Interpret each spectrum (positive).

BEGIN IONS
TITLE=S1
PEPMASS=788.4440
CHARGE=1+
71.0498 6 C4H7O+
83.0498 30 C5H7O+
88.0765 9 C4H10NO+
98.0970 5 C6H12N+
109.0652 100 C7H9O+
110.0685 9
116.0711 5 C5H10NO2+
127.0756 6 C7H11O2+
156.1025 4 C8H14NO2+
174.1126 34 C8H16NO3+
175.1158 4
215.1279 6 C11H19O4+
303.3143 4
END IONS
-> Tentatively CCCC(=O)OC1C(C)OC(OC2C(C)OC(OC3C(CC=O)CC(C)C(O)C=CCC(C)OC(=O)CC(OC(C)=O)C3OC)C(O)C2N(C)C)CC1(C)O or a related isomer (C39H65NO15, [M+H]+). Elutes at 312 s.

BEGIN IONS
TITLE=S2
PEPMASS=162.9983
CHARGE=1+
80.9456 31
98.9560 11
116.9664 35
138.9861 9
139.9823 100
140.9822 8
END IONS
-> Reads as inorganic or metal-containing ion. Elutes at 310 s.

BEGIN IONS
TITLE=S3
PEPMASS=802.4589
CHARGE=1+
83.0498 27 C5H7O+
88.0764 6 C4H10NO+
101.0605 4 C5H9O2+
109.0652 100 C7H9O+
110.0688 4
127.0755 8 C7H11O2+
156.1023 5 C8H14NO2+
174.1127 40 C8H16NO3+
187.0967 8 C9H15O4+
END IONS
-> Tentatively COC1C(OC(C)=O)CC(=O)OC(C)CC=CC(O)C(C)CC(CC=O)C1OC1OC(C)C(OC2CC(C)(O)C(OC(=O)CC(C)C)C(C)O2)C(N(C)C)C1O or a related isomer (C40H67NO15, [M+H]+). Elutes at 315 s.
Chance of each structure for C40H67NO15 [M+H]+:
  COC1C(OC(C)=O)CC(=O)OC(C)CC=CC(O)C(C)CC(CC=O)C1OC1OC(C)C(OC2CC(C)(O)C(OC(=O)CC(C)C)C(C)O2)C(N(C)C)C1O 14%
  CCC(=O)OC1CC(=O)OC(C)CC=CC=CC(O)C(C)CC(CCO)C(OC2OC(C)C(OC3CC(C)(O)C(OC(C)=O)C(C)O3)C(N(C)C)C2O)C1OC (in silico) 11%
  none of these 75%

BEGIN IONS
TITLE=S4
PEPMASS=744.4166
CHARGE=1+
83.0497 24 C5H7O+
88.0762 7 C4H10NO+
109.0651 100 C7H9O+
110.0685 5
116.0709 4 C5H10NO2+
156.1020 5 C8H14NO2+
174.1125 45 C8H16NO3+
187.0965 7 C9H15O4+
END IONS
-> Tentatively Leucomycin A9, COC1C(O)CC(=O)OC(C)CC=CC=CC(O)C(C)CC(CC=O)C1OC1OC(C)C(OC2CC(C)(O)C(OC(C)=O)C(C)O2)C(N(C)C)C1O (C37H61NO14, [M+H]+). Elutes at 302 s.
Chance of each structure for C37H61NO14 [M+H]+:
  Leucomycin A9, COC1C(O)CC(=O)OC(C)CC=CC=CC(O)C(C)CC(CC=O)C1OC1OC(C)C(OC2CC(C)(O)C(OC(C)=O)C(C)O2)C(N(C)C)C1O 69%
  COC1C(OC(C)=O)CC(=O)OC(C)CC=CC=CC(O)C(C)CC(CC=O)C1OC1OC(C)C(OC2CC(C)(O)C(O)C(C)O2)C(N(C)C)C1O 4%
  none of these 27%

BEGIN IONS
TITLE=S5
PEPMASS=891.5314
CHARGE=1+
63.0067 4
121.0889 57 C8H11N+•
134.0962 5 C9H12N+
189.0067 4
216.7607 12
216.7873 23
280.1693 25 C19H22NO+
281.1708 5
303.3276 8
429.2660 100 C29H35NO2+•
430.2697 20
770.7657 4
END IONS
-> Best ion formula, uncertain: C58H71N2O6+. Another ion of the same compound would help confirm this. Elutes at 318 s.

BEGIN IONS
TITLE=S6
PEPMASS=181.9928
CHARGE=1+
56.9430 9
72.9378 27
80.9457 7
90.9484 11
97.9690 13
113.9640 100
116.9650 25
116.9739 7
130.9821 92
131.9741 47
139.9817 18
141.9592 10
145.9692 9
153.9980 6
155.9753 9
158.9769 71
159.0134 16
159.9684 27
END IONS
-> Reads as inorganic or metal-containing ion. Elutes at 309 s.

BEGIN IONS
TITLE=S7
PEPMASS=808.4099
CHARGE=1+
83.0499 7 C5H7O+
88.0763 4 C4H10NO+
109.0651 19 C7H9O+
144.0812 8 C10H10N+
209.0796 4 C9H14NaO4+
281.1660 4
303.3289 4
353.1861 13
431.2035 10
449.2147 21 C22H34NaO8+
562.2971 6
604.3085 15
605.3127 4
622.3195 22 C30H49NNaO11+
623.3271 6
748.3905 6 C37H59NNaO13+ loss of C2H4O2
749.3893 7
808.4088 100 C39H63NNaO15+ precursor
END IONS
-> Tentatively Leucomycin A8, COC1C(OC(C)=O)CC(=O)OC(C)CC=CC=CC(O)C(C)CC(CC=O)C1OC1OC(C)C(OC2CC(C)(O)C(OC(C)=O)C(C)O2)C(N(C)C)C1O or a related isomer (C39H63NO15, [M+Na]+). Elutes at 321 s.
Chance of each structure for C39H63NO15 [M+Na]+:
  Leucomycin A8, COC1C(OC(C)=O)CC(=O)OC(C)CC=CC=CC(O)C(C)CC(CC=O)C1OC1OC(C)C(OC2CC(C)(O)C(OC(C)=O)C(C)O2)C(N(C)C)C1O 15%
  COC1C(O)CC(=O)OC(C)CC=CC=CC(OC(C)=O)C(C)CC(CC=O)C1OC1OC(C)C(OC2CC(C)(O)C(OC(C)=O)C(C)O2)C(N(C)C)C1O 7%
  COC1C(OC(C)=O)CC(=O)OC(C)CC=CC=CC(O)C(C)CC(CC=O)C1OC1OC(C)C(OC2CC(C)(OC(C)=O)C(O)C(C)O2)C(N(C)C)C1O 4%
  none of these 74%

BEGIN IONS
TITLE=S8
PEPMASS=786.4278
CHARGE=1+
83.0498 24 C5H7O+
88.0763 9 C4H10NO+
98.0969 5 C6H12N+
109.0652 100 C7H9O+
110.0685 5
116.0709 5 C5H10NO2+
156.1021 6 C8H14NO2+
174.1127 43 C8H16NO3+
187.0967 6 C9H15O4+
END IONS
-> Likely formula C39H63NO15 ([M+H]+, ion C39H64NO15+). Elutes at 321 s.
Chance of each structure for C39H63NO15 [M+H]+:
  Leucomycin A8, COC1C(OC(C)=O)CC(=O)OC(C)CC=CC=CC(O)C(C)CC(CC=O)C1OC1OC(C)C(OC2CC(C)(O)C(OC(C)=O)C(C)O2)C(N(C)C)C1O 30%
  COC1C(O)CC(=O)OC(C)CC=CC=CC(OC(C)=O)C(C)CC(CC=O)C1OC1OC(C)C(OC2CC(C)(O)C(OC(C)=O)C(C)O2)C(N(C)C)C1O 6%
  none of these 64%

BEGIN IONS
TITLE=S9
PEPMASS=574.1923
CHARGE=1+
69.0343 13 C4H5O+
72.0450 16 C3H6NO+
74.0969 13 C4H12N+
86.0606 38 C4H8NO+
113.0600 17 C6H9O2+
130.0864 23 C6H12NO2+
217.9953 14
218.0211 12 C11H6O5+•
306.0525 16 C18H10O5+•
320.0678 12 C19H12O5+•
321.0758 100 C19H13O5+
322.0795 15
349.0706 56 C20H13O6+
350.0740 12
367.0811 14 C20H15O7+
377.0650 64
395.0760 73 C21H15O8+
396.0792 11
END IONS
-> Tentatively 1-Hydroxy-D778-6, CCC1(O)CC(OC2CC(N)C(O)C(C)O2)c2c(O)c3c(c(O)c2C1C(=O)OC)C(=O)c1c(O)ccc(O)c1C3=O or a related isomer (C28H31NO12, [M+H]+). Elutes at 311 s.

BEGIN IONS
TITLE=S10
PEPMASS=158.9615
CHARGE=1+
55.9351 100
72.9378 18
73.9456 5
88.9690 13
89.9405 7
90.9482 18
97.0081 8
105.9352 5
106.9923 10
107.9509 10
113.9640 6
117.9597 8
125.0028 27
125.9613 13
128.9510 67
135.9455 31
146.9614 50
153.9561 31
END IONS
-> Reads as inorganic or metal-containing ion. Elutes at 307 s.

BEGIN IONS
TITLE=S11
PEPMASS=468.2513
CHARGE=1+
89.0602 8
453.2279 99 C28H32NNaO3+•
454.2302 20
468.2514 100 C29H35NNaO3+ precursor
END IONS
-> Likely formula C29H35NO3 ([M+Na]+, ion C29H35NNaO3+). Another ion of the same compound would help confirm this. Elutes at 318 s.

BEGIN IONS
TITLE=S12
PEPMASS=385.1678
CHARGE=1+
74.0971 6 C4H12N+
93.0705 33 C7H9+
133.0649 5 C9H9O+
154.1232 6 C9H16NO+
156.0809 73 C11H10N+
157.0850 6
158.0969 5 C11H12N+
165.0914 13 C10H13O2+
184.1001 7
185.1076 100 C12H13N2+
186.1107 11
242.0947 10 C12H17ClNO2+
303.3152 5
349.1900 18
END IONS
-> Best ion formula, uncertain: C22H26ClN2O2+. Elutes at 306 s.

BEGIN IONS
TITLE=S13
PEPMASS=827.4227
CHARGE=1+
107.0735 14 C7H9N+•
122.0967 11 C8H12N+
124.1124 47 C8H14N+
135.1044 27 C9H13N+•
136.1126 13 C9H14N+
140.1072 23 C8H14NO+
144.0807 11 C10H10N+
154.1228 100 C9H16NO+
202.1232 10 C13H16NO+
222.1126 20 C12H16NO3+
272.1282 11 C16H18NO3+
282.1338 21 C14H20NO5+
283.1805 11 C18H23N2O+
295.1804 23 C19H23N2O+
353.1870 16 C21H25N2O3+
469.2319 17 C23H35NO9+•
779.4030 12 C45H55N4O8+ loss of CH4O2
827.4239 16 C46H59N4O10+ precursor
END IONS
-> Likely formula C46H58N4O10 ([M+H]+, ion C46H59N4O10+). Elutes at 304 s.
Chance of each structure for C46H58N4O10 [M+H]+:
  CCC1(O)CC2CN(CCc3c([nH]c4ccccc34)C(C(=O)OC)(c3cc4c(cc3OC)N(C)C3C(O)(C(=O)OC)C(OC(C)=O)C5(CC)C=CC[N+]6([O-])CCC43C56)C2)C1 10%
  CCC1(O)CC2CC(C(=O)OC)(c3cc4c(cc3OC)N(C)C3C(O)(C(=O)OC)C(OC(C)=O)C5(CC)C=CCN6CCC43C65)c3[nH]c4ccccc4c3CC[N+]([O-])(C2)C1 7%
  CCC1(O)CC2CN(CCc3c([nH]c4ccccc34)C(C(=O)OC)(c3cc4c(cc3OC)N(C)C3C(O)(C(=O)OC)C(OC(=O)CO)C5(CC)C=CCN6CCC43C65)C2)C1 7%
  none of these 76%

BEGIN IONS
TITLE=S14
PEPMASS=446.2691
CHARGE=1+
120.0812 4 C8H10N+
121.0889 100 C8H11N+•
122.0932 5
134.0967 7 C9H12N+
280.1697 58 C19H22NO+
281.1740 10
429.2663 55 C29H35NO2+•
430.2694 15
END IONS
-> Tentatively CN(C)c1ccc(C2CC3(C)C(CCC3(O)C#CCO)C3CCC4=CC(=O)CCC4=C23)cc1 or a related isomer (C29H35NO3, [M+H]+). Elutes at 318 s.
Chance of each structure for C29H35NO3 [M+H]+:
  CN(C)c1ccc(C2CC3(C)C(CCC3(O)C#CCO)C3CCC4=CC(=O)CCC4=C23)cc1 16%
  CC#CC1(O)CCC2C3CCC4=CC(=O)CCC4=C3C(c3ccc([N+](C)(C)[O-])cc3)CC21C 13%
  CC#CC1(O)CCC2C3CCC4=CC(=O)CCC4=C3C(c3ccc(N(C)C)cc3)OCC21C 5%
  CC#CC1(O)OCCC2C3CCC4=CC(=O)CCC4=C3C(c3ccc(N(C)C)cc3)CC21C 3%
  CN(C)c1ccc(C2CC3(C)C(CCC34CCC(=O)O4)C3CCC4=CC(=O)CCC4=C23)cc1 3%
  none of these 60%

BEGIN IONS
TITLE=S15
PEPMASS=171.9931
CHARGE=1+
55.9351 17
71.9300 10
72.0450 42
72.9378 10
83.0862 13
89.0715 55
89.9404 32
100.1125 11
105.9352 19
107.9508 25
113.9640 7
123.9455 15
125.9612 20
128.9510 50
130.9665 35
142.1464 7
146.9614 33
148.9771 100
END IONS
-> Reads as inorganic or metal-containing ion. Elutes at 310 s.

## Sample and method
Instrument: Q Exactive HF
Preparation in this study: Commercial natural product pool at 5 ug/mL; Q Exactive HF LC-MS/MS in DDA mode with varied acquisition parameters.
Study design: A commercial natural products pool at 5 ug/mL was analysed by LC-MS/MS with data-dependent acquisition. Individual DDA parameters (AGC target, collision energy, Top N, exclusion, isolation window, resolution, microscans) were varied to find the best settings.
Sample metadata: dose: 5 ug/mL; method: DDA, isolation window setting 3; material: commercial natural products pool
Data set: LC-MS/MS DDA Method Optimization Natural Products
Keywords: Natural compounds, Parameters, DDA
